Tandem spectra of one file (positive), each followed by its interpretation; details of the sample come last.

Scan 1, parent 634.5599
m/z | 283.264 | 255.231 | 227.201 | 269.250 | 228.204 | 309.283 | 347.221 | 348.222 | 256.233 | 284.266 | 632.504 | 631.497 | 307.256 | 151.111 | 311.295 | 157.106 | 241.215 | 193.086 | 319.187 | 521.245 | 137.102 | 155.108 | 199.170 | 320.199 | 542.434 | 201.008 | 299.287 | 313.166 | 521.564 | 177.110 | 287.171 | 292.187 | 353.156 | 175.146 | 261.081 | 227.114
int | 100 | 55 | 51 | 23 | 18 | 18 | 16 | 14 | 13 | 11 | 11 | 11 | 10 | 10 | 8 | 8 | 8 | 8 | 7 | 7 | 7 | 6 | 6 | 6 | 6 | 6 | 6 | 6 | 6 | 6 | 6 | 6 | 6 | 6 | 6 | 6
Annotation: Fragment formulas: 283.264 C18H35O2+, 255.231 C16H31O2+, 227.201 C14H27O2+, 151.111 C10H15O+. Tentative composition C36H76NO7+. Observed at 9.8 min.
Possible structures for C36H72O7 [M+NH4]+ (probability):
CCCCCCCCCCCCCCCC(=O)OCCOCCOCCOCCOCCOCCCCCCCCCC 0.42
not listed 0.58

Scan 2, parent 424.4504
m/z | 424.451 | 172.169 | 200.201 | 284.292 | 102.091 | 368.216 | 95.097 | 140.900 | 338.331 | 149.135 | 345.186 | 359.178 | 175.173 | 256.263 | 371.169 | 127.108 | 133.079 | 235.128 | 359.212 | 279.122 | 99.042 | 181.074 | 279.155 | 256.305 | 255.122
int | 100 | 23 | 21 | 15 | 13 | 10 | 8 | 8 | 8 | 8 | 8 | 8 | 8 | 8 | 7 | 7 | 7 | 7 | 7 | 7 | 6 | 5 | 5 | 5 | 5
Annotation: Main product ions: 256.263 C16H34NO+, 200.201 C12H26NO+, 172.169 C10H22NO+, 102.091 C5H12NO+. Tentative composition C28H58NO+. Observed at 9.8 min.

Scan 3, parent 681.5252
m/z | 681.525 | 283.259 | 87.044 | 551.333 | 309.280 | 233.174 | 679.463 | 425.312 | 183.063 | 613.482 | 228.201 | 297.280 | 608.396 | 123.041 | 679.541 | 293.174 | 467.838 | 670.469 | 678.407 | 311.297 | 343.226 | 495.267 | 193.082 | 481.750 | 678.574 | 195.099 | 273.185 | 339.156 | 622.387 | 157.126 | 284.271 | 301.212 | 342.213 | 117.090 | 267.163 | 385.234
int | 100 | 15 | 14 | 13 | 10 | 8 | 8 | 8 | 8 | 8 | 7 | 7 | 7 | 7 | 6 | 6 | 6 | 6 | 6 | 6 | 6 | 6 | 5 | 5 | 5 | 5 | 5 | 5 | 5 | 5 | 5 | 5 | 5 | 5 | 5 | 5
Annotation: Tentative composition C38H74NaO8+. This ion alone may not settle the call. Observed at 9.8 min.

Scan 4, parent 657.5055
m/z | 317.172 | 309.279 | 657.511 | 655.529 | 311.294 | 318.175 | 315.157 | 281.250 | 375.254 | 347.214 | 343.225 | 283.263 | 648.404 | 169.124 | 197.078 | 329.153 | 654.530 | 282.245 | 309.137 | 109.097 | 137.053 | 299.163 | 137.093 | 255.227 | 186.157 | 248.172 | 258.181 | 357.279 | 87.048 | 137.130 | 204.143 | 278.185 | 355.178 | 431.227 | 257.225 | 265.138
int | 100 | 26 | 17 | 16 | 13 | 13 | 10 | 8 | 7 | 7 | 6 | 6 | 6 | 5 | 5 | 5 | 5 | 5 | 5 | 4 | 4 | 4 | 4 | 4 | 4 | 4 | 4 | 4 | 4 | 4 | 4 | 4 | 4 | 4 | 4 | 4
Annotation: Tentative composition C36H74KO7+. This ion alone may not settle the call. Observed at 9.9 min.

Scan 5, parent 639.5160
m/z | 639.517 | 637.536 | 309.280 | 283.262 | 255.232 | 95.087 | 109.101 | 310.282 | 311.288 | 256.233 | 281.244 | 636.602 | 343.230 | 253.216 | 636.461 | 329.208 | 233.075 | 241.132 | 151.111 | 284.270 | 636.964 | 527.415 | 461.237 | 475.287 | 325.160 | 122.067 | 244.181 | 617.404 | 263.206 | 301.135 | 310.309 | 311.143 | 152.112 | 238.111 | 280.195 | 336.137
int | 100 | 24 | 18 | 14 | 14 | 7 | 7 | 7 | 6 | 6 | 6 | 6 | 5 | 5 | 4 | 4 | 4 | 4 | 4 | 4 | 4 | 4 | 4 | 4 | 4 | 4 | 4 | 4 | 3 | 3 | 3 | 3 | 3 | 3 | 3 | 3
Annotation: By mass alone: 109.101 C8H13+, 95.087 C7H11+. Observed at 9.8 min.

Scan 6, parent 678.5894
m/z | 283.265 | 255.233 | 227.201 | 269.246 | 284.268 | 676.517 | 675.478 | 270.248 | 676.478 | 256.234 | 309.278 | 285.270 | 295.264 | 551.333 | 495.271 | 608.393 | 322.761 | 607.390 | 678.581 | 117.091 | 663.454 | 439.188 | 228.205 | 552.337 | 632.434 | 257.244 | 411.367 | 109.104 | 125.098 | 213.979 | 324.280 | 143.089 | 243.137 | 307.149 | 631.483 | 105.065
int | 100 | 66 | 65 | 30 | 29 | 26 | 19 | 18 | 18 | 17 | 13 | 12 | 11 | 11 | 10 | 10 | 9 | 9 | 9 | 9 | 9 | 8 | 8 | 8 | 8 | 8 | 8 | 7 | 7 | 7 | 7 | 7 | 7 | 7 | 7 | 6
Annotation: Candidate ion formulas, none certain: C38H80NO8+ (46% of fragment height). By mass alone: 105.065 C3H9N2O2+. Observed at 9.7 min.

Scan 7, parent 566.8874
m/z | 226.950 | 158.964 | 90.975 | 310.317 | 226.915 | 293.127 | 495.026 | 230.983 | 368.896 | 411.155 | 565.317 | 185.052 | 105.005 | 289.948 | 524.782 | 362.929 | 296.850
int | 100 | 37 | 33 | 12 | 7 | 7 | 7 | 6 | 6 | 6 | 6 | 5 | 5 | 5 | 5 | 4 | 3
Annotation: Reads as inorganic or metal-containing ion. Observed at 10.0 min.

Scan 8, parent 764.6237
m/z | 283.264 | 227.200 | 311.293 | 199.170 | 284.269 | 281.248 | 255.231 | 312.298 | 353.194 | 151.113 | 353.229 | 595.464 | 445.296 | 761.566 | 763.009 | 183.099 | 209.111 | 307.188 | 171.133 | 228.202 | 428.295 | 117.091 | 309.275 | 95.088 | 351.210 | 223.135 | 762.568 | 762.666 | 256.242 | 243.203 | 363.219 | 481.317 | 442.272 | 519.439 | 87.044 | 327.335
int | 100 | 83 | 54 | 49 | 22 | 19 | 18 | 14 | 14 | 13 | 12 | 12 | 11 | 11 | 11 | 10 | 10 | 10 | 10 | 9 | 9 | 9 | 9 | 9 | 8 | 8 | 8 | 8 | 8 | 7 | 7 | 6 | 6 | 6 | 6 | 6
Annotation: By mass alone: 151.113 C10H15O+, 117.091 C6H13O2+, 87.044 C4H7O2+. Observed at 9.7 min.

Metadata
Species: Homo sapiens
Acquired on: maXis
Method: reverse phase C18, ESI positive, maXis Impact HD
Time: lab visit
Extract: methanol 100%
Side: Left
Clinical group: transplant recipients, chronic illness
Material: hand skin swab
Treatment: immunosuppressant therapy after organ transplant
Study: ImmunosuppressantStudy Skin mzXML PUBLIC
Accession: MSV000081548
